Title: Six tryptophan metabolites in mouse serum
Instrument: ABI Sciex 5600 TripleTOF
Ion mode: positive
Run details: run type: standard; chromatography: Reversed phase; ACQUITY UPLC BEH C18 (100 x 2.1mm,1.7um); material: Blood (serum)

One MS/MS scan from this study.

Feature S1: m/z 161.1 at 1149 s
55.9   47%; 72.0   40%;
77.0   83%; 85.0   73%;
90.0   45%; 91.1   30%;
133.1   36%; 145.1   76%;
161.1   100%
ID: Likely inorganic or metal-containing ion. A better scan would help confirm this.
